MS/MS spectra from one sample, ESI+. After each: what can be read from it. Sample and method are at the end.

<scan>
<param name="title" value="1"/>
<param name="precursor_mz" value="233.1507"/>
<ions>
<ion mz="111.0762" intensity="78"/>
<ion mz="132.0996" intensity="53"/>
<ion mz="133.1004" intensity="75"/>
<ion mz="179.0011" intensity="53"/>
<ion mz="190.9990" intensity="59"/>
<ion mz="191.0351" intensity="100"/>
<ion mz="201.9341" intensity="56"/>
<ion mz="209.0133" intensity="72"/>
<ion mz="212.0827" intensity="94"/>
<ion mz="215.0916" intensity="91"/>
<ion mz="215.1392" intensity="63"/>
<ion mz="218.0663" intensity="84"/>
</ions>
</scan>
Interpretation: Ion formula probably C10H21N2O4+. A better scan would help confirm this. tR 0.8 min.

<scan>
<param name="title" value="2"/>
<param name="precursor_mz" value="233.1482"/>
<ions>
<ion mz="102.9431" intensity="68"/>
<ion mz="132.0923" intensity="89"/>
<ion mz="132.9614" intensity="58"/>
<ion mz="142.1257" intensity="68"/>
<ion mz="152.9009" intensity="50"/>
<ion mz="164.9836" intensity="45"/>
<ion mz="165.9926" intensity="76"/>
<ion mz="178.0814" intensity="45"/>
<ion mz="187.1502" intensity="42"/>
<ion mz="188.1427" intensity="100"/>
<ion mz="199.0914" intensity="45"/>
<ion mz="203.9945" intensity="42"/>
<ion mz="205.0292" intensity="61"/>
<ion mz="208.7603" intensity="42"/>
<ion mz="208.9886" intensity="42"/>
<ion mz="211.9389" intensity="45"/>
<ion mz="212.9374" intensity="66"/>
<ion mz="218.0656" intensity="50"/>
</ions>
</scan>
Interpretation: Ion formula probably C10H21N2O4+. A better scan would help confirm this. tR 0.8 min.

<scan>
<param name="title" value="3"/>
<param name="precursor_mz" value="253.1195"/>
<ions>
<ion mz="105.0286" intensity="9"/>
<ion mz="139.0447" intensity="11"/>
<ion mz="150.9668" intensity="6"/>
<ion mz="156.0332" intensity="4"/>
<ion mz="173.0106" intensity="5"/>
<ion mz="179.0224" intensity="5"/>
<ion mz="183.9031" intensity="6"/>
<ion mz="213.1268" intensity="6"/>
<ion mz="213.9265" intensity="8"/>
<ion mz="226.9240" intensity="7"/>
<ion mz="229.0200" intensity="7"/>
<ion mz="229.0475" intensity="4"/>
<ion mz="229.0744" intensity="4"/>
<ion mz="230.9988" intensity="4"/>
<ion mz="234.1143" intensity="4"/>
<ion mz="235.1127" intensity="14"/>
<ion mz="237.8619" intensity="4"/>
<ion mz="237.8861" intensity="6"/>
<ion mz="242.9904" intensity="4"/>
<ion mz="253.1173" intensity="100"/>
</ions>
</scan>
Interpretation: Ion formula probably C12H17N2O4+. A better scan would help confirm this. tR 0.8 min.

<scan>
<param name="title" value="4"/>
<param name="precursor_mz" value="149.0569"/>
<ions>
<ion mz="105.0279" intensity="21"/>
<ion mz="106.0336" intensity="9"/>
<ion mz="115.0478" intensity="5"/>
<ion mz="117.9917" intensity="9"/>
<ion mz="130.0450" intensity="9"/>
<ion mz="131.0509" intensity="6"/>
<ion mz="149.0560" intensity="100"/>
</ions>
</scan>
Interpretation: Ion formula probably C7H10NaO2+. A better scan would help confirm this. tR 1.0 min.

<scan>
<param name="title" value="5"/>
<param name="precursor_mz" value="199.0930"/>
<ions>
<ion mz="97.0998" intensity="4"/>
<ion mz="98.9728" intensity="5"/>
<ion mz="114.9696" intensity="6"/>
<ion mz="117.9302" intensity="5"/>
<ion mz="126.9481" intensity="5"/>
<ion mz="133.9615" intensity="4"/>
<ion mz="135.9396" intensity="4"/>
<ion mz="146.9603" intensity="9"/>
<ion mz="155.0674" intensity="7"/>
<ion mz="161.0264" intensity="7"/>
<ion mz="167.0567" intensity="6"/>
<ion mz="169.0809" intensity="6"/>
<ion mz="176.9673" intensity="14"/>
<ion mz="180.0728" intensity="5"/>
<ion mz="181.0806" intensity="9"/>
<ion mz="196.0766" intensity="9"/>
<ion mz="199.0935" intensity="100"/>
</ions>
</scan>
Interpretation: The ion is C8H16NaO4+. Another ion of the same compound would help confirm this. tR 1.1 min.

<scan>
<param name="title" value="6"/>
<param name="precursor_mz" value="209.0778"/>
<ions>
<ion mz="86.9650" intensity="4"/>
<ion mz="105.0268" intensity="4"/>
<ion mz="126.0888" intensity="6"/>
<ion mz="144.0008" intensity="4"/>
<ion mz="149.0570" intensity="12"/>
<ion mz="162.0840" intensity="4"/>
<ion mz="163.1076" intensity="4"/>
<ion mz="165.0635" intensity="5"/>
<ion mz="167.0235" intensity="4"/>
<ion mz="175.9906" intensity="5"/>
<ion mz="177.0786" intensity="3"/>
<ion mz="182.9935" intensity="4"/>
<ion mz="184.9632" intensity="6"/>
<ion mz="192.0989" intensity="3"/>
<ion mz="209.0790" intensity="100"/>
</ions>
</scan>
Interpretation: Ion formula probably C9H14NaO4+. A better scan would help confirm this. tR 1.2 min.

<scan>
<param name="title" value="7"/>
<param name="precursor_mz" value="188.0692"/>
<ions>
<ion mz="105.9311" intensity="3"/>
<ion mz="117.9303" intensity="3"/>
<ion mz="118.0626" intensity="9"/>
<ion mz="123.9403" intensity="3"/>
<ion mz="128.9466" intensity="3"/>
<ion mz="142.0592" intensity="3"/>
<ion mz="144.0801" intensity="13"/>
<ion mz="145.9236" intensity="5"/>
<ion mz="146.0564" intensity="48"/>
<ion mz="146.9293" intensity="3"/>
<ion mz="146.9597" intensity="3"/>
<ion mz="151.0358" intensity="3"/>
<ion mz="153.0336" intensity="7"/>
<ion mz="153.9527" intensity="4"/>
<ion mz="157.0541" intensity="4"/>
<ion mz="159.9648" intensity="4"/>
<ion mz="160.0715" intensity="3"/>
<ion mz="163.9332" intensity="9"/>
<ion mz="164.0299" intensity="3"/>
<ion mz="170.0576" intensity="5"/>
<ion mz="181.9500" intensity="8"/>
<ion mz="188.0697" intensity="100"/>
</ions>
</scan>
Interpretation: Ion formula probably C11H10NO2+. tR 1.4 min.

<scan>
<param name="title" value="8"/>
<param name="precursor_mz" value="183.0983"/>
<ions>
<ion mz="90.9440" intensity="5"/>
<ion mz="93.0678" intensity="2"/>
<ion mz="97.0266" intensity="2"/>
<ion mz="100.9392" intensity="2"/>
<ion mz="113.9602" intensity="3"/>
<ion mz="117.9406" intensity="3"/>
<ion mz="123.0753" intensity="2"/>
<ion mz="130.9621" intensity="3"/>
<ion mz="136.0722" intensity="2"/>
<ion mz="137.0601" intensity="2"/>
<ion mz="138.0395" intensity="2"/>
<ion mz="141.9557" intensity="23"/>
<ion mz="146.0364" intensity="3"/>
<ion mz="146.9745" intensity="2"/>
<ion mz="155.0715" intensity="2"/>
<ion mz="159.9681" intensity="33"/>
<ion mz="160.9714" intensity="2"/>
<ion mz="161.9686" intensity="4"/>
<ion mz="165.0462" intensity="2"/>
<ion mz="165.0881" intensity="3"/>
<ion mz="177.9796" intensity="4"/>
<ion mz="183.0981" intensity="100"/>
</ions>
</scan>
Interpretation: Likely inorganic or metal-containing ion. A better scan would help confirm this. tR 1.5 min.

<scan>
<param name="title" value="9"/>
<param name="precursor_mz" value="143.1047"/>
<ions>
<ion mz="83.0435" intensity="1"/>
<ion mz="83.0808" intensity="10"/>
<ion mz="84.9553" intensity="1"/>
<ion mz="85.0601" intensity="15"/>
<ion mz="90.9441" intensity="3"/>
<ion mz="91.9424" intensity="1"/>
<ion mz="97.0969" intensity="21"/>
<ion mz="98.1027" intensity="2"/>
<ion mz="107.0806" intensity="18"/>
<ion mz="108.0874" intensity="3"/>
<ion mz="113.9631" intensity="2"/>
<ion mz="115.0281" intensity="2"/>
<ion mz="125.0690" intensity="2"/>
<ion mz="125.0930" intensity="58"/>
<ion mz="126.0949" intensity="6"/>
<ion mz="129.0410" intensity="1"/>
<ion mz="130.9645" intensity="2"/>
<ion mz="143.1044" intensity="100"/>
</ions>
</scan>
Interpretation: Ion formula probably C6H16NaO2+. Another ion of the same compound would help confirm this. tR 1.5 min.

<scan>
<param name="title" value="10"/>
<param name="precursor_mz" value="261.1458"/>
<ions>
<ion mz="86.0941" intensity="15"/>
<ion mz="97.0977" intensity="4"/>
<ion mz="107.0839" intensity="9" ann="C8H11+"/>
<ion mz="124.0854" intensity="8"/>
<ion mz="125.0938" intensity="14" ann="C8H13O+"/>
<ion mz="132.0968" intensity="26"/>
<ion mz="138.0274" intensity="4"/>
<ion mz="143.1043" intensity="41" ann="C8H15O2+"/>
<ion mz="144.1140" intensity="4"/>
<ion mz="151.0578" intensity="5" ann="C5H11O5+"/>
<ion mz="158.9800" intensity="6"/>
<ion mz="162.0768" intensity="8" ann="C6H12NO4+ (C5H9NO lost)"/>
<ion mz="164.0855" intensity="5"/>
<ion mz="171.0832" intensity="65"/>
<ion mz="180.0900" intensity="100"/>
<ion mz="182.0860" intensity="4"/>
<ion mz="198.1092" intensity="4"/>
<ion mz="217.0723" intensity="9"/>
<ion mz="235.0399" intensity="5"/>
<ion mz="235.0841" intensity="5"/>
<ion mz="243.0271" intensity="14"/>
<ion mz="261.1481" intensity="15"/>
</ions>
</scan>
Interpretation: [M+H]+ of C11H20N2O5; a weak lead is gamma-Glutamylleucine, CC(C)CC(NC(=O)CCC(N)C(=O)O)C(=O)O or something close to it. tR 1.6 min.
Chance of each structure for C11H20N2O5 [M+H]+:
gamma-Glutamylleucine, CC(C)CC(NC(=O)CCC(N)C(=O)O)C(=O)O 0.14
gamma-Glu-Ile, CCC(C)C(NC(=O)CCC(N)C(=O)O)C(=O)O 0.10
2-[[(4S)-4-amino-4-carboxybutanoyl]amino]hexanoic acid, CCCCC(NC(=O)CCC(N)C(=O)O)C(=O)O 0.05
not listed 0.71

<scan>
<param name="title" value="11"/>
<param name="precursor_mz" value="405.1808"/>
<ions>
<ion mz="181.0512" intensity="9"/>
<ion mz="199.0624" intensity="32"/>
<ion mz="217.0732" intensity="32" ann="C15H9N2+"/>
<ion mz="218.0807" intensity="6" ann="C12H12NO3+"/>
<ion mz="227.0565" intensity="5"/>
<ion mz="235.0848" intensity="8" ann="C15H11N2O+"/>
<ion mz="236.0710" intensity="6" ann="C15H10NO2+"/>
<ion mz="245.0680" intensity="100" ann="C16H9N2O+"/>
<ion mz="246.0744" intensity="13" ann="C13H12NO4+"/>
<ion mz="247.0676" intensity="5" ann="C12H11N2O4+"/>
<ion mz="248.0820" intensity="5"/>
<ion mz="257.0587" intensity="4"/>
<ion mz="263.0802" intensity="95" ann="C16H11N2O2+"/>
<ion mz="264.0819" intensity="12"/>
<ion mz="265.0854" intensity="6"/>
<ion mz="266.0602" intensity="6"/>
<ion mz="341.1576" intensity="6"/>
<ion mz="359.1726" intensity="28" ann="C23H23N2O2+ (CH2O2 lost)"/>
<ion mz="359.2186" intensity="6"/>
<ion mz="360.1754" intensity="14"/>
<ion mz="361.1745" intensity="6"/>
<ion mz="405.1828" intensity="7" ann="C24H25N2O4+ precursor"/>
</ions>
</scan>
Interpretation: Ion formula probably C24H25N2O4+. A better scan would help confirm this. tR 1.6 min.

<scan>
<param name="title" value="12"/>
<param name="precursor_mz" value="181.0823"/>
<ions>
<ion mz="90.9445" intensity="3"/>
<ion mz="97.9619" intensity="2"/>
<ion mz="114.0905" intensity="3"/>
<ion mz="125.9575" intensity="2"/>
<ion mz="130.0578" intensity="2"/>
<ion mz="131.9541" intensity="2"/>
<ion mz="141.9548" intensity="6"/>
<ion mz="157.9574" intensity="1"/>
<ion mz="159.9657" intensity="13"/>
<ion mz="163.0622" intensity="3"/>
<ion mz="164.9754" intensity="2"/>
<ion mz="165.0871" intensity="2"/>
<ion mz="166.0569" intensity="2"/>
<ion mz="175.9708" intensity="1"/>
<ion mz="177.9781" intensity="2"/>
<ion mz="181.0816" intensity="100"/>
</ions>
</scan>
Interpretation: Likely inorganic or metal-containing ion. A better scan would help confirm this. tR 1.8 min.

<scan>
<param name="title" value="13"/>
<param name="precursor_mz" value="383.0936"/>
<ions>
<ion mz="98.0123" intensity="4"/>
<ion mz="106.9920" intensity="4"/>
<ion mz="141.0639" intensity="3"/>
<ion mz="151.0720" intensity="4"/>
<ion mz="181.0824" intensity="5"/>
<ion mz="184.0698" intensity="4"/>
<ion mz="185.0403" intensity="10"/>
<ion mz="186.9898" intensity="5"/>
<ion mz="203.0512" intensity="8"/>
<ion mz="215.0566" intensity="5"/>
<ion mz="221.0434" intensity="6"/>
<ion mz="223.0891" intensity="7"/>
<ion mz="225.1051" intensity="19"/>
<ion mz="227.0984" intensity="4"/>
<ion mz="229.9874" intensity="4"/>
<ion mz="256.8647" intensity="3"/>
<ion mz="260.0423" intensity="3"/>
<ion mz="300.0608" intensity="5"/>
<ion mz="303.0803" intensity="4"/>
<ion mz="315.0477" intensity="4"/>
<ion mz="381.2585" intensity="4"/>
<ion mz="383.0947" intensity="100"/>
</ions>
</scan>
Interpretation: Ion formula probably C15H20NaO10+. A better scan would help confirm this. tR 1.8 min.

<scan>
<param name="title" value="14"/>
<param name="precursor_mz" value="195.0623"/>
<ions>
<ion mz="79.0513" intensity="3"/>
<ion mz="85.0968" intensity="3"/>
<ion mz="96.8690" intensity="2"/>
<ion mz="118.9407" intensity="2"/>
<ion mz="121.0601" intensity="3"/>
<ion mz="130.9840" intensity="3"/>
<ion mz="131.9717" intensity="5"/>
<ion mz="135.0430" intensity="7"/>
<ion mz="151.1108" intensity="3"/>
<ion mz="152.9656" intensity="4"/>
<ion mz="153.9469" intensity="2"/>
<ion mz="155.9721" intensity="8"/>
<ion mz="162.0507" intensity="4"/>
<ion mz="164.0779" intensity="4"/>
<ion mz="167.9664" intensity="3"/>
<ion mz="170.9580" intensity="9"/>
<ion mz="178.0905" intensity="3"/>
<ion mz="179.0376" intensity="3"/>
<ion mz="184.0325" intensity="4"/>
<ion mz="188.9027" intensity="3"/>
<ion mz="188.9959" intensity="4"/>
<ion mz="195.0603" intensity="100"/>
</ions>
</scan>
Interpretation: Ion formula probably C8H12NaO4+. A better scan would help confirm this. tR 1.9 min.

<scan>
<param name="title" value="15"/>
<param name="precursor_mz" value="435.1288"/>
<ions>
<ion mz="123.0403" intensity="6"/>
<ion mz="139.0382" intensity="4" ann="C7H7O3+"/>
<ion mz="147.0412" intensity="6"/>
<ion mz="151.0369" intensity="16" ann="C8H7O3+"/>
<ion mz="175.0734" intensity="5" ann="C11H11O2+"/>
<ion mz="181.0498" intensity="3"/>
<ion mz="189.0494" intensity="4"/>
<ion mz="195.0607" intensity="12"/>
<ion mz="224.9210" intensity="3"/>
<ion mz="238.0093" intensity="3"/>
<ion mz="253.1012" intensity="4"/>
<ion mz="270.0891" intensity="4"/>
<ion mz="273.0720" intensity="5" ann="C15H13O5+"/>
<ion mz="275.1005" intensity="4"/>
<ion mz="283.0642" intensity="4"/>
<ion mz="303.0877" intensity="100" ann="C16H15O6+"/>
<ion mz="304.0912" intensity="11"/>
<ion mz="305.1051" intensity="4"/>
<ion mz="306.1373" intensity="4"/>
<ion mz="328.0869" intensity="3"/>
<ion mz="356.1480" intensity="4"/>
<ion mz="415.1727" intensity="5"/>
</ions>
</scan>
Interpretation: Ion formula probably C21H23O10+. tR 1.9 min.
Chance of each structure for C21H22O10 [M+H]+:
COc1cc(C2Oc3cc(O)cc(O)c3C=C2OC2OCC(O)C(O)C2O)ccc1O 0.10
COc1cc(C2Oc3cc(O)cc(O)c3C=C2OC2OC(CO)C(O)C2O)ccc1O 0.03
not listed 0.87

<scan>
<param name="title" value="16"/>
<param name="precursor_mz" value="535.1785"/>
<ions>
<ion mz="99.0411" intensity="4" ann="C3H6F3+"/>
<ion mz="201.0070" intensity="5"/>
<ion mz="206.9632" intensity="6"/>
<ion mz="216.9859" intensity="4"/>
<ion mz="219.0798" intensity="4"/>
<ion mz="225.1128" intensity="7"/>
<ion mz="237.0722" intensity="6"/>
<ion mz="285.1485" intensity="4"/>
<ion mz="291.1355" intensity="5"/>
<ion mz="337.1053" intensity="23"/>
<ion mz="353.1291" intensity="5"/>
<ion mz="357.1516" intensity="4"/>
<ion mz="362.0422" intensity="5" ann="C17H10F2NO6+"/>
<ion mz="365.0844" intensity="5"/>
<ion mz="407.1819" intensity="5"/>
<ion mz="416.1010" intensity="4"/>
<ion mz="433.9953" intensity="5"/>
<ion mz="443.0756" intensity="5"/>
<ion mz="508.2887" intensity="6"/>
<ion mz="510.0164" intensity="4"/>
<ion mz="533.1824" intensity="5"/>
<ion mz="535.1807" intensity="100" ann="C25H26F3N4O6+ precursor"/>
</ions>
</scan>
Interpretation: Ion formula probably C25H26F3N4O6+. A better scan would help confirm this. tR 2.0 min.

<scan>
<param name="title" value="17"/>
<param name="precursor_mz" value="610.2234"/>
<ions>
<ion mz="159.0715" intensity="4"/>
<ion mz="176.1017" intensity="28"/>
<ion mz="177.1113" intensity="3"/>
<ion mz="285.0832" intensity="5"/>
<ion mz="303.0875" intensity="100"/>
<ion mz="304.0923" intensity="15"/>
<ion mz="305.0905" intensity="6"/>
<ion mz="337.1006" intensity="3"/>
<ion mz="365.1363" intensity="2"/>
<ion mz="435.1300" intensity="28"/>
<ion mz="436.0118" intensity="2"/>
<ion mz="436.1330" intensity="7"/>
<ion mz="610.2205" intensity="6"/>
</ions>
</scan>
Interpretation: Tentative formulas, best first: C25H41NO14P+ (86% of fragment height). tR 2.1 min.

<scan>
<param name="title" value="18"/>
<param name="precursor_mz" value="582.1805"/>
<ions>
<ion mz="139.0369" intensity="3"/>
<ion mz="303.0867" intensity="100" ann="C16H15O6+"/>
<ion mz="304.0889" intensity="18"/>
<ion mz="305.0977" intensity="5"/>
<ion mz="337.1010" intensity="4"/>
<ion mz="435.1294" intensity="37"/>
<ion mz="436.1328" intensity="7"/>
<ion mz="437.1349" intensity="3"/>
</ions>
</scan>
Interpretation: Ion formula probably C26H32NO14+. tR 2.1 min.

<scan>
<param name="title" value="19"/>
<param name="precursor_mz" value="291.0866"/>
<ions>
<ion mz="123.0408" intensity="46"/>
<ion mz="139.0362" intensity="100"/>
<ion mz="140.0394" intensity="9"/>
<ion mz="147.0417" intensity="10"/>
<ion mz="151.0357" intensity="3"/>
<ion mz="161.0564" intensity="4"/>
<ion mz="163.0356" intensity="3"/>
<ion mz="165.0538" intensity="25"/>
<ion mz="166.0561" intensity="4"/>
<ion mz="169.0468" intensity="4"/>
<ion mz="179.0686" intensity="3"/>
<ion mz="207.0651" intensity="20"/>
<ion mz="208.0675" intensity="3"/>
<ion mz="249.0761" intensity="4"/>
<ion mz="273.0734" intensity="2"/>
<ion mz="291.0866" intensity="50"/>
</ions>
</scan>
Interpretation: The ion is C15H15O6+. A better scan would help confirm this. Some main peaks are unassigned, so the spectrum may be mixed. tR 2.1 min.

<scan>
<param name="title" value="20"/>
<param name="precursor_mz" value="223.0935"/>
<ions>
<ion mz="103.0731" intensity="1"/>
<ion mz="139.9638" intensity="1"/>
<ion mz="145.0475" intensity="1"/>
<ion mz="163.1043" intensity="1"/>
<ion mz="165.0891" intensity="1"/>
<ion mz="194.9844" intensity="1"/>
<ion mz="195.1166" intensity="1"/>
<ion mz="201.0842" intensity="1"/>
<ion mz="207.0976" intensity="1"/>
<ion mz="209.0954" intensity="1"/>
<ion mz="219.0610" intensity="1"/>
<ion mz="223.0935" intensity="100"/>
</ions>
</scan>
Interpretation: Ion formula probably C10H16NaO4+. A better scan would help confirm this. tR 2.1 min.

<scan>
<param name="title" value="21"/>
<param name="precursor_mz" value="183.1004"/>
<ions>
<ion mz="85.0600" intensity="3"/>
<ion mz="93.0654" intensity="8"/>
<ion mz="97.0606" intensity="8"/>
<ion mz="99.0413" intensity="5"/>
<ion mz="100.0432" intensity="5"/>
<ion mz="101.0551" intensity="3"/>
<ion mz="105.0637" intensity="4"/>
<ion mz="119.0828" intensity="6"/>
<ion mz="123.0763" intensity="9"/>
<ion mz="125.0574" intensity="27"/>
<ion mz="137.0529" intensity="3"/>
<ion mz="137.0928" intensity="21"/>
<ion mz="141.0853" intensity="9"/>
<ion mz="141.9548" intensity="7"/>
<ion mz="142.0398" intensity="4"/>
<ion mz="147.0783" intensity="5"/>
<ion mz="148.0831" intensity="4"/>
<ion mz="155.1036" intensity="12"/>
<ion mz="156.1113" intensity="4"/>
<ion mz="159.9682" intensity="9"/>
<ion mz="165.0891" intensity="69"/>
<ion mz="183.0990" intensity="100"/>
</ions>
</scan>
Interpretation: Ion formula probably C10H15O3+. tR 2.1 min.

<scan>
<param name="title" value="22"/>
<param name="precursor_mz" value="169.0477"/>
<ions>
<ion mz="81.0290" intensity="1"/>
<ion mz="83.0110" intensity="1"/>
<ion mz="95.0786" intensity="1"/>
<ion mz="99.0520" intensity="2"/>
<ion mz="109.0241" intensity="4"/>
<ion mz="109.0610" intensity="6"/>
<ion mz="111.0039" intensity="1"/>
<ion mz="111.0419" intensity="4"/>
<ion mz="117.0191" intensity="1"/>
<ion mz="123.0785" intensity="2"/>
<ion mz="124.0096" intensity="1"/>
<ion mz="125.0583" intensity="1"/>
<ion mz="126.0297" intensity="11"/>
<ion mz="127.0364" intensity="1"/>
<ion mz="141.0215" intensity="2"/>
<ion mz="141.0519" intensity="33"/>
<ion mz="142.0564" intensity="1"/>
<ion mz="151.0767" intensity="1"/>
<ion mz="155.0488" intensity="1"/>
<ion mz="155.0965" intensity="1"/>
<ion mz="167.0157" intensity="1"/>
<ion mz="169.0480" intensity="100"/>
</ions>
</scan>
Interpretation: The ion is C8H9O4+. A better scan would help confirm this. tR 2.2 min.

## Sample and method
Source: Homo sapiens
Mass spectrometer: maXis
Material: skin
Clinical group: healthy
Dataset: DrugMetabolism
